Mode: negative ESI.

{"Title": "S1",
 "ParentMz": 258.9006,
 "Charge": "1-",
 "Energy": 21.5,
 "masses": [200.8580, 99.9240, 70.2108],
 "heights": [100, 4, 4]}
Reads as inorganic or metal-containing ion. A better scan would help confirm this. Observed at 984 s.

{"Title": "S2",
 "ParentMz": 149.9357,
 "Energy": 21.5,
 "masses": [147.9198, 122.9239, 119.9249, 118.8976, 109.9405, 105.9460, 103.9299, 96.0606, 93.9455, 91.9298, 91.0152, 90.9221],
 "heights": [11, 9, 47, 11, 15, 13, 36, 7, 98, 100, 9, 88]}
Reads as inorganic or metal-containing ion. Observed at 983 s.

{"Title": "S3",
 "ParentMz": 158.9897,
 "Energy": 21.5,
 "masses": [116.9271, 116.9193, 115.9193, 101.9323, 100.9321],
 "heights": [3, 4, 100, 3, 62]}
Reads as inorganic or metal-containing ion. The spectrum may be mixed. Observed at 981 s.

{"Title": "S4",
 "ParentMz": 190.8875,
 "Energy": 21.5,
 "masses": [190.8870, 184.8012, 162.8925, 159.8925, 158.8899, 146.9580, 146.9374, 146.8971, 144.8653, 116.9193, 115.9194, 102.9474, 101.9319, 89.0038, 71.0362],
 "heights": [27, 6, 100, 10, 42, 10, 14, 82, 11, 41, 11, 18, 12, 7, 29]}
Reads as inorganic or metal-containing ion. The spectrum may be mixed. Observed at 980 s.

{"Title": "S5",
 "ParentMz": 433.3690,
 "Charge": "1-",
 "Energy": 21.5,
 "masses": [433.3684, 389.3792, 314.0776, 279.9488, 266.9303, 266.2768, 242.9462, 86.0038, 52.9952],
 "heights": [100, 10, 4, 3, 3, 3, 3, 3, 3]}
Composition C28H49O3-; not identified further. A better scan would help confirm this. Observed at 982 s.

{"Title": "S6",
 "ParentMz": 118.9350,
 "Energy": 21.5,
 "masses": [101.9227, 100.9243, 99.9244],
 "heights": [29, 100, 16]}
Reads as inorganic or metal-containing ion. A better scan would help confirm this. The spectrum may be mixed. Observed at 982 s.

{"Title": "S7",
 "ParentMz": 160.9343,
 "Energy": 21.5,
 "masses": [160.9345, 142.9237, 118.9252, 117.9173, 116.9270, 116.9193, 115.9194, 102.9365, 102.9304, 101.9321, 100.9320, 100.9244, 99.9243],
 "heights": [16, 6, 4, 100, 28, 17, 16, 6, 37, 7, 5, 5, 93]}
Reads as inorganic or metal-containing ion. The spectrum may be mixed. Observed at 980 s.

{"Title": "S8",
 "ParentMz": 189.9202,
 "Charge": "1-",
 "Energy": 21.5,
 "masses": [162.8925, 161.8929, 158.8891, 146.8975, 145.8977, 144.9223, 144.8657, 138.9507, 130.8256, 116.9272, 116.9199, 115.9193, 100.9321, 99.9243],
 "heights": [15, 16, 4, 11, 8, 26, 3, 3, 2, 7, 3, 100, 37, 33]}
Reads as inorganic or metal-containing ion. Observed at 984 s.

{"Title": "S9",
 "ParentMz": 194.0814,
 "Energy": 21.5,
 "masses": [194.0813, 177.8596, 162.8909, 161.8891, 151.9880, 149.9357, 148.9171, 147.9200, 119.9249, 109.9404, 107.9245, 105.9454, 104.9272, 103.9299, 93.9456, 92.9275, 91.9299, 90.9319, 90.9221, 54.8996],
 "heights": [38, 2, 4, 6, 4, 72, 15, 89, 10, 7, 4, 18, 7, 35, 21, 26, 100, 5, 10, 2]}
Reads as inorganic or metal-containing ion. The spectrum may be mixed. Observed at 982 s.

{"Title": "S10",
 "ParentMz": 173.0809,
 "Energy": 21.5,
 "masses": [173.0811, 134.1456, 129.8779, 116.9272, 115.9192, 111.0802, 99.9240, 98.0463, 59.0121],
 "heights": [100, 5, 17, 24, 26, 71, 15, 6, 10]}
Reads as inorganic or metal-containing ion. A better scan would help confirm this. Observed at 980 s.

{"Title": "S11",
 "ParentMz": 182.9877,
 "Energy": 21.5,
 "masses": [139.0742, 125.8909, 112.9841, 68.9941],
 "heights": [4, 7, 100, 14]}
Reads as inorganic or metal-containing ion. A better scan would help confirm this. Observed at 983 s.

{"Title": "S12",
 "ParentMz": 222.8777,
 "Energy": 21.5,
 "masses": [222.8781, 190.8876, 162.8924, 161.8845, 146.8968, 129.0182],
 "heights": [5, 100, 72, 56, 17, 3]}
Reads as inorganic or metal-containing ion. Observed at 980 s.

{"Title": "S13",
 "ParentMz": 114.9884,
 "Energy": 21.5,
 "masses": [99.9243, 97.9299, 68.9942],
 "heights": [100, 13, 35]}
Reads as inorganic or metal-containing ion. A better scan would help confirm this. The spectrum may be mixed. Observed at 981 s.

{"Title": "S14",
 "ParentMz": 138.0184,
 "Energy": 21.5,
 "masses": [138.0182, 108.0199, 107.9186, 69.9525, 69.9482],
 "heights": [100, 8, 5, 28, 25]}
Reads as inorganic or metal-containing ion. Observed at 981 s.

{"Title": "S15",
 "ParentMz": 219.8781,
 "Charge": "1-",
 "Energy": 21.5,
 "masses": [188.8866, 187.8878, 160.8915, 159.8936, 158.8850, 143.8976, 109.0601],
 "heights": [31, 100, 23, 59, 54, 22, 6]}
Reads as inorganic or metal-containing ion. Observed at 985 s.

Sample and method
Organism or sample type: Solanum lycopersicum
MS platform: Thermo Q Exactive Plus Orbitrap
Study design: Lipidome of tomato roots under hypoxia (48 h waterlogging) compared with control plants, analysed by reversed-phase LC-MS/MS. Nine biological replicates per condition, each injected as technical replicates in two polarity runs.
Strain: Moneymaker
Method: C30 reversed phase, negative mode
Treatment: control (no waterlogging)
Extract: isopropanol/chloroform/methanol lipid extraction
Material: roots
Dataset: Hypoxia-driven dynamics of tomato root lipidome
